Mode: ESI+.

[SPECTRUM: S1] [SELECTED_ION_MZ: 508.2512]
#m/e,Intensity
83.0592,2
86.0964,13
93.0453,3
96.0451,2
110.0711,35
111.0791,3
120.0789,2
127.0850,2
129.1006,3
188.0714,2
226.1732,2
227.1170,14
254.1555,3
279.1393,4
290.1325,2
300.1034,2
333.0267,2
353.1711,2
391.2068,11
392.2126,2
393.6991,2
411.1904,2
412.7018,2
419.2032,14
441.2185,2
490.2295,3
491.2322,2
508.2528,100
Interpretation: Best ion formula, uncertain: C22H34N7O7+. This scan alone may not settle the call. Estimated probability 0.69. It comes off at 2.0 min.

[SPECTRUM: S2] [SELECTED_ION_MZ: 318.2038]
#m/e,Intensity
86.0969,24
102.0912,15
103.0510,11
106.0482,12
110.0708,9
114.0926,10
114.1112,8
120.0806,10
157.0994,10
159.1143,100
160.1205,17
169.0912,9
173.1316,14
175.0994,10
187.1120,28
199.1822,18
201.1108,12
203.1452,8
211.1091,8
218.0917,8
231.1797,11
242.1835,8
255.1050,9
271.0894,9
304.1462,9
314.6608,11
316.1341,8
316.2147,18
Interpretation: Likely formula C14H27N3O5 ([M+H]+, ion C14H28N3O5+). Likely class: Carboxylic acids and derivatives. This scan alone may not settle the call. Estimated probability 0.83. It comes off at 2.0 min.

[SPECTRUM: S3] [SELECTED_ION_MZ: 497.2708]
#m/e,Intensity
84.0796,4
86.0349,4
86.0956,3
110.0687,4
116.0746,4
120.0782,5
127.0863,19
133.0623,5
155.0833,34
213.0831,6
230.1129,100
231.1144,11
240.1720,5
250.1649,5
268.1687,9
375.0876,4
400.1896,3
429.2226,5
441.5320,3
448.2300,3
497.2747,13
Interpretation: Tentatively CCC(C)C(NC(=O)C1CCCN1C(=O)CN)C(=O)N1CCCC1C(=O)NC(CC(N)=O)C(=O)O or a related isomer (C22H36N6O7, [M+H]+). Likely class: Polypeptides. Estimated probability 0.52. It comes off at 2.1 min.
Ranked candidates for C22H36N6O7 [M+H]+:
- 30% CCC(C)C(NC(=O)C1CCCN1C(=O)CN)C(=O)N1CCCC1C(=O)NC(CC(N)=O)C(=O)O
- 10% CC(C)CC(NC(=O)C1CCCN1C(=O)CN)C(=O)N1CCCC1C(=O)NC(CC(N)=O)C(=O)O (in silico)
- 60% other

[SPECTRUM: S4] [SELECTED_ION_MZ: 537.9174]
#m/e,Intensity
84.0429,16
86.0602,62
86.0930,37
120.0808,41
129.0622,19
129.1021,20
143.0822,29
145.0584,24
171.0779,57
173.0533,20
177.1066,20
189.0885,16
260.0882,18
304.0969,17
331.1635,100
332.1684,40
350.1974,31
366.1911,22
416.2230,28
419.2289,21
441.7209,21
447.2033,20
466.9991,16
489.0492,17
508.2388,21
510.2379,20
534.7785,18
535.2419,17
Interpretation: Fragments with one fitting formula: 120.0808 C8H10N+, 86.0602 C4H8NO+. Commonly read as 120.0808 (phenylalanine immonium), though other structures fit. It comes off at 2.1 min.

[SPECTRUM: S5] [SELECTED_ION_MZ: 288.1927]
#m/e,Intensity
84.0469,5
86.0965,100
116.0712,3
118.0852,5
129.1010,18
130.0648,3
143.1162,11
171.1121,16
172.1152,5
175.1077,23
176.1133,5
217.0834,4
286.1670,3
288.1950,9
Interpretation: Likely formula C13H25N3O4 ([M+H]+, ion C13H26N3O4+). This scan alone may not settle the call. Estimated probability 0.75. It comes off at 2.1 min.
Ranked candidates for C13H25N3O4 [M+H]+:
- 10% Leu-Gly-Val, CC(C)CC(N)C(=O)NCC(=O)NC(C(=O)O)C(C)C
- 3% Gly-Val-Leu, CC(C)CC(NC(=O)C(NC(=O)CN)C(C)C)C(=O)O
- 87% other

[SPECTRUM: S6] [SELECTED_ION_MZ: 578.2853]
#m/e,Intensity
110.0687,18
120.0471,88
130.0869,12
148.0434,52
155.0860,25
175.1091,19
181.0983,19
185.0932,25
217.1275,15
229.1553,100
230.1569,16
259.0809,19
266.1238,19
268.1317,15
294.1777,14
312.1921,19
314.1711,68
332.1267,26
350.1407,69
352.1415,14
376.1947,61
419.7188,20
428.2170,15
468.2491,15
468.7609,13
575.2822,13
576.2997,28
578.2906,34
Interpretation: Likely formula C24H43N5O9S ([M+H]+, ion C24H44N5O9S+). Estimated probability 0.83. It comes off at 2.1 min.
Ranked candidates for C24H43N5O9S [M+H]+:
- 7% CC(C)CC(NC(=O)C1CCCN1C(=O)C(CCS(C)=O)NC(=O)C(NC(=O)C(N)C(C)O)C(C)O)C(=O)O (in silico)
- 3% CCC(C)C(NC(=O)C1CCCN1C(=O)C(CCS(C)=O)NC(=O)C(NC(=O)C(N)C(C)O)C(C)O)C(=O)O (in silico)
- 90% other

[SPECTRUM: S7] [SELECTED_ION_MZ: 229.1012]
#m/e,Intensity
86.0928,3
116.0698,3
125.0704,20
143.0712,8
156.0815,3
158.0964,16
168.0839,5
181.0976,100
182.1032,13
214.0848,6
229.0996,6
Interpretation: Neutral losses: CH4S to 181.0976. Tentatively cyclo(methionylpropyl), CSCCC1NC(=O)C2CCCN2C1=O or a related isomer (C10H16N2O2S, [M+H]+). Likely class: Carboxylic acids and derivatives. Estimated probability 0.61. It comes off at 2.2 min.
Ranked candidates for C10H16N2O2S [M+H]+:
- 61% cyclo(methionylpropyl), CSCCC1NC(=O)C2CCCN2C1=O
- 39% other

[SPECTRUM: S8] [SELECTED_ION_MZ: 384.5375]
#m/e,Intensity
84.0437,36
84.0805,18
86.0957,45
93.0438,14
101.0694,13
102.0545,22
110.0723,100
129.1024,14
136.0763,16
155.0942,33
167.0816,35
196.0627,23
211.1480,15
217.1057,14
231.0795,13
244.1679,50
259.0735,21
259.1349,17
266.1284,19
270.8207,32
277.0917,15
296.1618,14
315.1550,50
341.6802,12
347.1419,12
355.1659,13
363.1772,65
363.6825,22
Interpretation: Fragments with one fitting formula: 102.0545 C4H8NO2+, 86.0957 C5H12N+, 84.0805 C5H10N+. Commonly read as 86.0957 (leucine or isoleucine immonium), 84.0805 (lysine or pipecolate immonium), though other structures fit. It comes off at 2.2 min.

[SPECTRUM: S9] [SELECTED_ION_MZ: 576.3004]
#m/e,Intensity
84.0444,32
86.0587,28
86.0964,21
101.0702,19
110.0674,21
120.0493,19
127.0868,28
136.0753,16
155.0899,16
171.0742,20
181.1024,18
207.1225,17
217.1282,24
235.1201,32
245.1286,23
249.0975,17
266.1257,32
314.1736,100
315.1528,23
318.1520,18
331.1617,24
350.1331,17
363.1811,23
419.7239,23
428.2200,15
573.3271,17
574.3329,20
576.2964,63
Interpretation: Fragments with one fitting formula: 101.0702 C4H9N2O+, 86.0964 C5H12N+, 84.0444 C4H6NO+. Commonly read as 86.0964 (leucine or isoleucine immonium), 84.0444 (glutamate or glutamine fragment), though other structures fit. It comes off at 2.2 min.

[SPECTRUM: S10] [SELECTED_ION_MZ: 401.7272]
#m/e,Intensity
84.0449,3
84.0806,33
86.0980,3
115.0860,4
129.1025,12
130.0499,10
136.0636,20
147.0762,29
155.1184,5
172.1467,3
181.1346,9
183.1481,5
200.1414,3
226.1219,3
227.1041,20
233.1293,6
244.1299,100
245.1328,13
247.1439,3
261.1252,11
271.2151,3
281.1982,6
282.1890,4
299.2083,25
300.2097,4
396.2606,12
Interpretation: Fragments with one fitting formula: 147.0762 C5H11N2O3+, 130.0499 C5H8NO3+, 84.0806 C5H10N+. Commonly read as 84.0806 (lysine or pipecolate immonium), though other structures fit. It comes off at 2.2 min.

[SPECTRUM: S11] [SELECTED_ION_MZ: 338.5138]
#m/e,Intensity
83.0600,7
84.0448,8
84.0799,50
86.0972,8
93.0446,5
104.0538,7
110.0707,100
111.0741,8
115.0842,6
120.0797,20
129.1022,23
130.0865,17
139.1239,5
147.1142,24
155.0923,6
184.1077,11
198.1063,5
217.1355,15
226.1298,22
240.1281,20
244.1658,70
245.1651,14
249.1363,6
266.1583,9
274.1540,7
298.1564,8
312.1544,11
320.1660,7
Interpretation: Fragments with one fitting formula: 93.0446 C5H5N2+, 86.0972 C5H12N+, 84.0799 C5H10N+, 84.0448 C4H6NO+. Commonly read as 84.0799 (lysine or pipecolate immonium), though other structures fit. It comes off at 2.2 min.

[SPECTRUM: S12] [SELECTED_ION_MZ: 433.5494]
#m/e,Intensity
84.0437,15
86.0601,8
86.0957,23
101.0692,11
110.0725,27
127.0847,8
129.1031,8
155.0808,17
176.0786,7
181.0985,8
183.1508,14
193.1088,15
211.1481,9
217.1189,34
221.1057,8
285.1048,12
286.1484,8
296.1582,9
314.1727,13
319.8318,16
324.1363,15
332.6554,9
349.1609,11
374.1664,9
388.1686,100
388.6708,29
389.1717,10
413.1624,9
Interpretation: Fragments with one fitting formula: 129.1031 C6H13N2O+, 86.0957 C5H12N+, 86.0601 C4H8NO+. Commonly read as 86.0957 (leucine or isoleucine immonium), though other structures fit. It comes off at 2.2 min.

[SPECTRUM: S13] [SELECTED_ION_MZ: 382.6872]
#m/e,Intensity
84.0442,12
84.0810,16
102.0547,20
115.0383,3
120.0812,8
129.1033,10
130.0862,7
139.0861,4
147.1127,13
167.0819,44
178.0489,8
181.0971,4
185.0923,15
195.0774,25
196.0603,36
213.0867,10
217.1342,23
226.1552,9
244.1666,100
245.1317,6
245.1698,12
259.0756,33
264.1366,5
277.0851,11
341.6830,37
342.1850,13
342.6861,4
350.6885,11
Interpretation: Fragments with one fitting formula: 129.1033 C6H13N2O+, 120.0812 C8H10N+, 102.0547 C4H8NO2+, 84.0810 C5H10N+, 84.0442 C4H6NO+. Commonly read as 84.0810 (lysine or pipecolate immonium), though other structures fit. It comes off at 2.2 min.

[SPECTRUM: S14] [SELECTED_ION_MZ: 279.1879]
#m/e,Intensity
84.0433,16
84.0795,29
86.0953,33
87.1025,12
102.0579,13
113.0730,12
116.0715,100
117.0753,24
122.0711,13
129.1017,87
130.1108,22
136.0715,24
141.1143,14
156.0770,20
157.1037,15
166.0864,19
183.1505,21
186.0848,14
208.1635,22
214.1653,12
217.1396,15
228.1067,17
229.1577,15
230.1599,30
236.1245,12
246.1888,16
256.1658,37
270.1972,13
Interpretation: Fragments with one fitting formula: 116.0715 C5H10NO2+, 86.0953 C5H12N+. Commonly read as 86.0953 (leucine or isoleucine immonium), though other structures fit. It comes off at 2.2 min.

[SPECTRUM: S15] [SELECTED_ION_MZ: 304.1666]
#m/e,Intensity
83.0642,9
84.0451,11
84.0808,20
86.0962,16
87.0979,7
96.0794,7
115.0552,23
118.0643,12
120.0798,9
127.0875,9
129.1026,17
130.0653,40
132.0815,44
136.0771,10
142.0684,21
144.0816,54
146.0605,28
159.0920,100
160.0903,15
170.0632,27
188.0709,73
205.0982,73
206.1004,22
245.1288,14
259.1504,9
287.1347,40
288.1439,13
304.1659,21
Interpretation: Tentatively tryptophylvaline, CC(C)C(NC(=O)C(N)Cc1c[nH]c2ccccc12)C(=O)O or a related isomer (C16H21N3O3, [M+H]+). Likely class: Carboxylic acids and derivatives. Estimated probability 0.55. It comes off at 2.2 min.
Ranked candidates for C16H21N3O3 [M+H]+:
- 55% tryptophylvaline, CC(C)C(NC(=O)C(N)Cc1c[nH]c2ccccc12)C(=O)O
- 11% Val-trp, CC(C)C(N)C(=O)NC(Cc1c[nH]c2ccccc12)C(=O)O
- 34% other

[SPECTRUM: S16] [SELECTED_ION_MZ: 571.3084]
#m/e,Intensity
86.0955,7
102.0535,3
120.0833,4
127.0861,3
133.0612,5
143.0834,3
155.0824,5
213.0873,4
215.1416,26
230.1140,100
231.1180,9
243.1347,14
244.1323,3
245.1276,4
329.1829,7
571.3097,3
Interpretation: Tentatively CCC(C)C(NC(=O)C(N)CCC(=O)O)C(=O)NC(C(=O)N1CCCC1C(=O)NC(CC(N)=O)C(=O)O)C(C)C or a related isomer (C25H42N6O9, [M+H]+). Estimated probability 0.51. It comes off at 2.2 min.
Ranked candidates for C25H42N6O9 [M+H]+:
- 13% CCC(C)C(NC(=O)C(N)CCC(=O)O)C(=O)NC(C(=O)N1CCCC1C(=O)NC(CC(N)=O)C(=O)O)C(C)C
- 87% other

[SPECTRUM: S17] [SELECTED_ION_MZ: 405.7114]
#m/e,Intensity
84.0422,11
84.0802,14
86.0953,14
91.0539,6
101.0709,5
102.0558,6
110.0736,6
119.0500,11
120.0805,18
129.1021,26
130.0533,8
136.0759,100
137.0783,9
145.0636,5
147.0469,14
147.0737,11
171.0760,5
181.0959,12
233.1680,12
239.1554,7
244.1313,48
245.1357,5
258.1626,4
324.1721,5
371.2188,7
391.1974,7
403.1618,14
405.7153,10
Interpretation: Fragments with one fitting formula: 120.0805 C8H10N+, 102.0558 C4H8NO2+, 91.0539 C7H7+, 84.0802 C5H10N+. Commonly read as 120.0805 (phenylalanine immonium), though other structures fit. It comes off at 2.2 min.

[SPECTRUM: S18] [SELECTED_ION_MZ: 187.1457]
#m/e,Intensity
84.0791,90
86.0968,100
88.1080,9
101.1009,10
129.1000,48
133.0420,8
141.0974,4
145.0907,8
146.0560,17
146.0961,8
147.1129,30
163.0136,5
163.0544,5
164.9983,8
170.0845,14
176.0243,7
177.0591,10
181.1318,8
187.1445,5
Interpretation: Fragments with one fitting formula: 86.0968 C5H12N+. Commonly read as 86.0968 (leucine or isoleucine immonium), though other structures fit. It comes off at 2.3 min.

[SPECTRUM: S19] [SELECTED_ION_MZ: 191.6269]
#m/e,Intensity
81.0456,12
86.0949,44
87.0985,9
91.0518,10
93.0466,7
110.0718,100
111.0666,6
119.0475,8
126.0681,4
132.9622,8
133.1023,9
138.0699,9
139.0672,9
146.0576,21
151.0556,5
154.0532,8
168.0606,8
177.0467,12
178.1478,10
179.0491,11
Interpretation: Unassigned. It comes off at 2.3 min.

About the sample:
Source given for the study: Homo sapiens
Acquired on: maXis
Preparation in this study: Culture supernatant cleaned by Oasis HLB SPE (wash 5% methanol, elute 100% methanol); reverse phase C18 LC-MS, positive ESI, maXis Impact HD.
This injection: medium: reinforced clostridial medium; material: culture supernatant; extract: SPE, 100% methanol elution; method: C18 reverse phase, positive ESI, maXis Impact HD; strain: Bacteroides dorei CL03T12C01; setting: anaerobic
Project: HMP cultures full set
Accession: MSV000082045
